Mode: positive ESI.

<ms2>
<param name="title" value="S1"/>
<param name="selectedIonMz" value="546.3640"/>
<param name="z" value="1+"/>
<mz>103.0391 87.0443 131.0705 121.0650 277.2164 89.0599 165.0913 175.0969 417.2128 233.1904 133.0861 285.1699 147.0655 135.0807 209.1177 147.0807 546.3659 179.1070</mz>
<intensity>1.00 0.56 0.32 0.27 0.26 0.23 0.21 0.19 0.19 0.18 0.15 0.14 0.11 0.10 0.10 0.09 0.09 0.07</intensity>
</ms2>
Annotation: By mass alone: 165.0913 C10H13O2+, 147.0655 C6H11O4+, 135.0807 C9H11O+, 133.0861 C6H13O3+, 131.0705 C6H11O3+, 121.0650 C8H9O+, 103.0391 C4H7O3+, 89.0599 C4H9O2+, 87.0443 C4H7O2+. tR 10.4 min.

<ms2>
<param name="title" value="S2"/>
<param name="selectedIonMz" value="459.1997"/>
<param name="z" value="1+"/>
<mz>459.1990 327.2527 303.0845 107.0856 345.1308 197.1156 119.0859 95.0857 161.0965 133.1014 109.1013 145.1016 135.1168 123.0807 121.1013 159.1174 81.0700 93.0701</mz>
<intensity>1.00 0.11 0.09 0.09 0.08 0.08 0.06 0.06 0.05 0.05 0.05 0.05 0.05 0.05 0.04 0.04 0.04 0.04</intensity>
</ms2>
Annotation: By mass alone: 159.1174 C12H15+, 145.1016 C11H13+, 135.1168 C10H15+, 133.1014 C10H13+, 123.0807 C8H11O+, 121.1013 C9H13+, 119.0859 C9H11+, 109.1013 C8H13+, 107.0856 C8H11+, 95.0857 C7H11+, 93.0701 C7H9+, 81.0700 C6H9+. tR 10.0 min.

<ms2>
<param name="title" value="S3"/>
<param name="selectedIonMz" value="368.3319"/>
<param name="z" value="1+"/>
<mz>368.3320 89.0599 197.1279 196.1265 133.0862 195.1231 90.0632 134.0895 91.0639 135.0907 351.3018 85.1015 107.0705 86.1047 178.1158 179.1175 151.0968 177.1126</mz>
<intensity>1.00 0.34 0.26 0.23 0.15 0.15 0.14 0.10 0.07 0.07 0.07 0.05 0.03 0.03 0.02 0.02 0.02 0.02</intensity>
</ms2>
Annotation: By mass alone: 151.0968 C6H15O4+, 133.0862 C6H13O3+, 107.0705 C4H11O3+, 89.0599 C4H9O2+, 85.1015 C6H13+. tR 10.6 min.

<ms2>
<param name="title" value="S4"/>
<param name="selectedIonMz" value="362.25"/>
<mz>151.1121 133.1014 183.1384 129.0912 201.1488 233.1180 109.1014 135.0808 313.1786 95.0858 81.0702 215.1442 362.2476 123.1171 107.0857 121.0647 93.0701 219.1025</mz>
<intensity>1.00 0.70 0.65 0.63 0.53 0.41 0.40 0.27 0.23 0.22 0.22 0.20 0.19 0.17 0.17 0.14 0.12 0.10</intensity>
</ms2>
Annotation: By mass alone: 151.1121 C10H15O+, 135.0808 C9H11O+, 133.1014 C10H13+, 129.0912 C7H13O2+, 123.1171 C9H15+, 121.0647 C8H9O+, 109.1014 C8H13+, 107.0857 C8H11+, 95.0858 C7H11+, 93.0701 C7H9+, 81.0702 C6H9+. tR 10.3 min.

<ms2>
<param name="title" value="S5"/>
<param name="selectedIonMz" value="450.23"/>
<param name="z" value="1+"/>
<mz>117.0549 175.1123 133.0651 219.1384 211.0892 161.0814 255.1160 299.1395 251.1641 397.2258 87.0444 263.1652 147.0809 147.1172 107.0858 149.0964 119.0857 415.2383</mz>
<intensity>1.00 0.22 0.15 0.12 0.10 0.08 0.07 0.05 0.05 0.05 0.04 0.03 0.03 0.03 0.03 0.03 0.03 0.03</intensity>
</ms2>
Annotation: By mass alone: 161.0814 C7H13O4+, 117.0549 C5H9O3+. tR 9.9 min.

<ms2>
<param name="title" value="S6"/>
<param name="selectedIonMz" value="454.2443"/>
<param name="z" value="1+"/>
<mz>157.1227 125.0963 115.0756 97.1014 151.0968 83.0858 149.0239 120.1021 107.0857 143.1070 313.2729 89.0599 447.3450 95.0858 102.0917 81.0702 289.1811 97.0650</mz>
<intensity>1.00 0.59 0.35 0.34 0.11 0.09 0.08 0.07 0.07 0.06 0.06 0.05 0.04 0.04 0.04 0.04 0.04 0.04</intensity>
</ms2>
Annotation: By mass alone: 157.1227 C9H17O2+, 151.0968 C6H15O4+, 143.1070 C8H15O2+, 125.0963 C8H13O+, 120.1021 C5H14NO2+, 115.0756 C6H11O2+, 107.0857 C8H11+, 97.1014 C7H13+, 89.0599 C4H9O2+, 83.0858 C6H11+. tR 10.0 min.

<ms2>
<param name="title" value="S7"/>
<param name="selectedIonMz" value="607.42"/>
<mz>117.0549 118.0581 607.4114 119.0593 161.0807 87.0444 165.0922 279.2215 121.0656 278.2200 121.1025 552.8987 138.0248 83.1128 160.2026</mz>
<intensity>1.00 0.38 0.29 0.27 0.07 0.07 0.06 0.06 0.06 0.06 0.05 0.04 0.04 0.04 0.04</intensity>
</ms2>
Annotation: By mass alone: 121.0656 C8H9O+, 117.0549 C5H9O3+, 87.0444 C4H7O2+. tR 10.7 min.

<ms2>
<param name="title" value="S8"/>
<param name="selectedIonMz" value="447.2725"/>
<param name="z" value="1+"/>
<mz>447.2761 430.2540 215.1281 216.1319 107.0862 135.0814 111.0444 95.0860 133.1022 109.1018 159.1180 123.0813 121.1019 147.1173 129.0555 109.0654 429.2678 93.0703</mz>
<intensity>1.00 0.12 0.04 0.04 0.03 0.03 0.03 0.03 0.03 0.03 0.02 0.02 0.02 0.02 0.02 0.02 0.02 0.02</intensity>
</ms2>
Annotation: By mass alone: 147.1173 C11H15+, 121.1019 C9H13+, 111.0444 C6H7O2+, 109.1018 C8H13+, 109.0654 C7H9O+, 107.0862 C8H11+, 95.0860 C7H11+, 93.0703 C7H9+. tR 10.3 min.

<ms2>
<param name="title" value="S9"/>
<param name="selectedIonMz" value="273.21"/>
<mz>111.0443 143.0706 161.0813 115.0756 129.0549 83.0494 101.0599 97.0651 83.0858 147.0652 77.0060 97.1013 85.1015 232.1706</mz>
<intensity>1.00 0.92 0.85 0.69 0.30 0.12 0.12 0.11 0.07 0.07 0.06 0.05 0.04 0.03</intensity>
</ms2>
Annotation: By mass alone: 97.1013 C7H13+, 83.0858 C6H11+. tR 10.7 min.

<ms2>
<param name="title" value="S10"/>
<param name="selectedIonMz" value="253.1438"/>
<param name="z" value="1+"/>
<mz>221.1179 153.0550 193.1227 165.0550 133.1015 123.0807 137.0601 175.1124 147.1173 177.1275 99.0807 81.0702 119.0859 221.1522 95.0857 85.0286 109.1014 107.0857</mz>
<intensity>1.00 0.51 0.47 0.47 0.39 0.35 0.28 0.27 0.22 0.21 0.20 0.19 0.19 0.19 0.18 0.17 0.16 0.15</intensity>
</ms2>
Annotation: By mass alone: 153.0550 C8H9O3+, 147.1173 C11H15+, 137.0601 C8H9O2+, 133.1015 C10H13+, 123.0807 C8H11O+, 119.0859 C9H11+, 109.1014 C8H13+, 107.0857 C8H11+, 99.0807 C6H11O+, 95.0857 C7H11+, 85.0286 C4H5O2+, 81.0702 C6H9+. tR 10.3 min.

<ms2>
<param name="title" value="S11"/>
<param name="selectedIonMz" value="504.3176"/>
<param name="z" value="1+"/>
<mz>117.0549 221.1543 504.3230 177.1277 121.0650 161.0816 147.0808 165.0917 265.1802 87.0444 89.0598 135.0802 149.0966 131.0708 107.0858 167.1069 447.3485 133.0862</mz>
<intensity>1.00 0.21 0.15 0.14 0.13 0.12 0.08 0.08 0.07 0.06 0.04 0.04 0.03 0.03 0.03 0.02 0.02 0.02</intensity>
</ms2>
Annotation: By mass alone: 165.0917 C10H13O2+, 161.0816 C7H13O4+, 121.0650 C8H9O+, 117.0549 C5H9O3+, 87.0444 C4H7O2+. tR 9.9 min.

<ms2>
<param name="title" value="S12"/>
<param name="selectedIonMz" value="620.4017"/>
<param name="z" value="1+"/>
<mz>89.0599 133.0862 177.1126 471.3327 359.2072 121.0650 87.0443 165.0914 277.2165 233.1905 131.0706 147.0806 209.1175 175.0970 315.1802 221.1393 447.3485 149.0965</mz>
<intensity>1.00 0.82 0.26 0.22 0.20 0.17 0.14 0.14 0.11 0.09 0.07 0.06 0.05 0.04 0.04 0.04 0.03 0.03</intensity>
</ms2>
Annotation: By mass alone: 165.0914 C10H13O2+, 133.0862 C6H13O3+, 131.0706 C6H11O3+, 121.0650 C8H9O+, 89.0599 C4H9O2+, 87.0443 C4H7O2+. tR 10.0 min.

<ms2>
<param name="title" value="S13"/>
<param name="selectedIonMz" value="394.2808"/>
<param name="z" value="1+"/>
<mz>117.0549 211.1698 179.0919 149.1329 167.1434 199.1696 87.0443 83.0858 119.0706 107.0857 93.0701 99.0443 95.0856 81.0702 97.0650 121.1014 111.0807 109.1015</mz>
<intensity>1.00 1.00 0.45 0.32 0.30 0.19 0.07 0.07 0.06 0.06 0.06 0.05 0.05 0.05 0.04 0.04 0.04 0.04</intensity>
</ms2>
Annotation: By mass alone: 167.1434 C11H19O+, 149.1329 C11H17+, 119.0706 C5H11O3+, 117.0549 C5H9O3+, 107.0857 C8H11+, 99.0443 C5H7O2+, 93.0701 C7H9+, 87.0443 C4H7O2+, 83.0858 C6H11+. tR 10.3 min.

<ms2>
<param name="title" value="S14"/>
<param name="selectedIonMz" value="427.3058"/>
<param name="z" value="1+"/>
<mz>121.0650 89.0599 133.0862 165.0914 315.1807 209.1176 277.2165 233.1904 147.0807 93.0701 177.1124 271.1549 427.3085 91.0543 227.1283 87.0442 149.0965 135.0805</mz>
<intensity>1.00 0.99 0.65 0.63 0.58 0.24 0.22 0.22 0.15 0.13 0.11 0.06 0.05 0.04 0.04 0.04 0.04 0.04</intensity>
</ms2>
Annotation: By mass alone: 165.0914 C10H13O2+, 133.0862 C6H13O3+, 121.0650 C8H9O+, 93.0701 C7H9+, 89.0599 C4H9O2+. tR 10.4 min.

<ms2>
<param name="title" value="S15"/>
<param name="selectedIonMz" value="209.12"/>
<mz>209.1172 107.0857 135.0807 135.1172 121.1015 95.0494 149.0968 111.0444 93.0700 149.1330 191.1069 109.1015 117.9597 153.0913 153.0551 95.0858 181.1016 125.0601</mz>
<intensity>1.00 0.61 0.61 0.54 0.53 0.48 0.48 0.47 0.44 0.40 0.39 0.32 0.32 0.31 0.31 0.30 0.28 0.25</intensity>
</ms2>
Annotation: Not annotated. tR 10.1 min.

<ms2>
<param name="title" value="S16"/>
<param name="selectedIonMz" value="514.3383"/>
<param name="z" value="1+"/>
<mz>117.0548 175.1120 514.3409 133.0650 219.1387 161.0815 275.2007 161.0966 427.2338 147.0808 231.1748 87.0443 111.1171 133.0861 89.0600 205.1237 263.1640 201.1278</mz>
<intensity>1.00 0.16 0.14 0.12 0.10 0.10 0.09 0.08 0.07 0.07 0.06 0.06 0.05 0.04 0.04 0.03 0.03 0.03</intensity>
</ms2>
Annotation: By mass alone: 161.0815 C7H13O4+, 117.0548 C5H9O3+, 87.0443 C4H7O2+. tR 10.6 min.

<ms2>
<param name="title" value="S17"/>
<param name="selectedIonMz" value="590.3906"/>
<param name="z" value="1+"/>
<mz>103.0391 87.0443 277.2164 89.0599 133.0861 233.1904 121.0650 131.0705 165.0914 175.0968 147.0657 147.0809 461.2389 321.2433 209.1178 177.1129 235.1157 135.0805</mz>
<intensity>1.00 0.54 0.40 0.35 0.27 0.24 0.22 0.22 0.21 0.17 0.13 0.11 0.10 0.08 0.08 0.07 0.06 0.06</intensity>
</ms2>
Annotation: By mass alone: 165.0914 C10H13O2+, 147.0657 C6H11O4+, 135.0805 C9H11O+, 133.0861 C6H13O3+, 131.0705 C6H11O3+, 121.0650 C8H9O+, 103.0391 C4H7O3+, 89.0599 C4H9O2+, 87.0443 C4H7O2+. tR 10.4 min.

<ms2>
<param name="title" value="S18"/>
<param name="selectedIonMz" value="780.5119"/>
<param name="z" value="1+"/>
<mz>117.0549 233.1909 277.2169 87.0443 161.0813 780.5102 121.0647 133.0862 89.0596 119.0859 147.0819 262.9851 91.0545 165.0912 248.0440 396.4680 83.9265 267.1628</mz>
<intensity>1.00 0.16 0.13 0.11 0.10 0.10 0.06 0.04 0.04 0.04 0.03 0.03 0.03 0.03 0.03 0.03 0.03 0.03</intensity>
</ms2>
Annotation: By mass alone: 161.0813 C7H13O4+, 121.0647 C8H9O+, 117.0549 C5H9O3+, 87.0443 C4H7O2+. tR 10.6 min.

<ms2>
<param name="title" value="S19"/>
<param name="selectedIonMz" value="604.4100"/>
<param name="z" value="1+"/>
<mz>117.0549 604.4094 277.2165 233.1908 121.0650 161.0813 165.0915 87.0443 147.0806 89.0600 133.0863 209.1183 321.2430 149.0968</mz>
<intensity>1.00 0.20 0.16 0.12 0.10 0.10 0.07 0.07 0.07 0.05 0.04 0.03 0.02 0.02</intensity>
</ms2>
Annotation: By mass alone: 165.0915 C10H13O2+, 161.0813 C7H13O4+, 121.0650 C8H9O+, 117.0549 C5H9O3+, 89.0600 C4H9O2+, 87.0443 C4H7O2+. tR 10.8 min.

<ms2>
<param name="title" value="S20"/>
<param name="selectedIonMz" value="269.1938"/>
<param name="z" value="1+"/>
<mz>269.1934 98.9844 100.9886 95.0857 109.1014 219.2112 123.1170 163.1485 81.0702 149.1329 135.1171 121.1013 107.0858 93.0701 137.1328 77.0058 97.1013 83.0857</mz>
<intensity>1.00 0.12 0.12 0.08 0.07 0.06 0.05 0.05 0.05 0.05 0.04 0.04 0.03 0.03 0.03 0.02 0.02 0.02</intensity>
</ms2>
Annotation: By mass alone: 163.1485 C12H19+, 149.1329 C11H17+, 137.1328 C10H17+, 135.1171 C10H15+, 123.1170 C9H15+, 121.1013 C9H13+, 109.1014 C8H13+, 107.0858 C8H11+, 97.1013 C7H13+, 95.0857 C7H11+, 93.0701 C7H9+, 83.0857 C6H11+, 81.0702 C6H9+. tR 10.2 min.

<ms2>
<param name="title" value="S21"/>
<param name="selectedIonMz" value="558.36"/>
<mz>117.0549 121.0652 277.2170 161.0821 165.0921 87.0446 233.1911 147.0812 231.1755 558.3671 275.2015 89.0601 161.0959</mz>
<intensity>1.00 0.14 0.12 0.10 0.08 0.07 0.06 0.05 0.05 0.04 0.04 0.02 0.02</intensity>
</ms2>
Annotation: By mass alone: 161.0821 C8H9N4+, 121.0652 C8H9O+, 117.0549 C5H9O3+, 87.0446 C4H7O2+. tR 10.7 min.

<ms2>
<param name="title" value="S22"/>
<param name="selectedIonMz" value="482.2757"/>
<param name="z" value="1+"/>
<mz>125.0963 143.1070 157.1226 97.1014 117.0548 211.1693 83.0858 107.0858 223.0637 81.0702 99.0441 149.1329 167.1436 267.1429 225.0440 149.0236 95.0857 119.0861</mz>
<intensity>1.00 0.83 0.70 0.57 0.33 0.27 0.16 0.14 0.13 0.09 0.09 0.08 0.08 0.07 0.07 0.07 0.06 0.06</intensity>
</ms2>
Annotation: By mass alone: 167.1436 C11H19O+, 157.1226 C9H17O2+, 149.1329 C11H17+, 143.1070 C8H15O2+, 125.0963 C8H13O+, 119.0861 C9H11+, 117.0548 C5H9O3+, 107.0858 C8H11+, 99.0441 C5H7O2+, 97.1014 C7H13+, 95.0857 C7H11+, 83.0858 C6H11+, 81.0702 C6H9+. tR 10.2 min.

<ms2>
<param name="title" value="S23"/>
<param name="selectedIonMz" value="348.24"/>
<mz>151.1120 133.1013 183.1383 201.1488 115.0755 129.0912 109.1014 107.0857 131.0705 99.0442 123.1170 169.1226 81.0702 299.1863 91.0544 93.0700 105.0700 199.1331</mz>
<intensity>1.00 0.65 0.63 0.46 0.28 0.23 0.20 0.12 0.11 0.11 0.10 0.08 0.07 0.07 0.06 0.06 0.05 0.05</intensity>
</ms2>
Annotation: By mass alone: 169.1226 C10H17O2+, 133.1013 C10H13+, 131.0705 C6H11O3+, 129.0912 C7H13O2+, 123.1170 C9H15+, 115.0755 C6H11O2+, 109.1014 C8H13+, 107.0857 C8H11+, 105.0700 C8H9+, 99.0442 C5H7O2+, 93.0700 C7H9+, 91.0544 C7H7+, 81.0702 C6H9+. tR 10.1 min.

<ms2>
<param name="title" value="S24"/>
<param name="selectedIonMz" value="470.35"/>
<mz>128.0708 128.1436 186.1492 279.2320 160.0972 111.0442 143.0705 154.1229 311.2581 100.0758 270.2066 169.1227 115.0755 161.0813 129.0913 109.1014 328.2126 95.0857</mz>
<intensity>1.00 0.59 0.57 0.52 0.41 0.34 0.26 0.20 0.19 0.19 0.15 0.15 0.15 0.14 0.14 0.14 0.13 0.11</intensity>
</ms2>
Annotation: By mass alone: 169.1227 C10H17O2+, 161.0813 C7H13O4+, 160.0972 C7H14NO3+, 154.1229 C9H16NO+, 143.0705 C7H11O3+, 129.0913 C7H13O2+, 128.1436 C8H18N+, 128.0708 C6H10NO2+, 115.0755 C6H11O2+, 111.0442 C6H7O2+, 109.1014 C8H13+, 100.0758 C5H10NO+, 95.0857 C7H11+. tR 10.5 min.

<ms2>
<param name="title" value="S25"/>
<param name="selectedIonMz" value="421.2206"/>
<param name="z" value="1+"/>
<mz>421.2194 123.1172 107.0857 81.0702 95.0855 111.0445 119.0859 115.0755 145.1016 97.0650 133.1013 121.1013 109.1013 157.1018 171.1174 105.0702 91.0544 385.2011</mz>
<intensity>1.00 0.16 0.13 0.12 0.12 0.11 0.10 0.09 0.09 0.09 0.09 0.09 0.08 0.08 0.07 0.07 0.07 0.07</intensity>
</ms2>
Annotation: By mass alone: 171.1174 C13H15+, 157.1018 C12H13+, 145.1016 C11H13+, 133.1013 C10H13+, 123.1172 C9H15+, 121.1013 C9H13+, 119.0859 C9H11+, 115.0755 C6H11O2+, 111.0445 C6H7O2+, 109.1013 C8H13+, 107.0857 C8H11+, 105.0702 C8H9+, 97.0650 C6H9O+, 95.0855 C7H11+, 91.0544 C7H7+, 81.0702 C6H9+. tR 10.0 min.

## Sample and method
Source given for the study: environmental samples
Instrument: Q Exactive
Study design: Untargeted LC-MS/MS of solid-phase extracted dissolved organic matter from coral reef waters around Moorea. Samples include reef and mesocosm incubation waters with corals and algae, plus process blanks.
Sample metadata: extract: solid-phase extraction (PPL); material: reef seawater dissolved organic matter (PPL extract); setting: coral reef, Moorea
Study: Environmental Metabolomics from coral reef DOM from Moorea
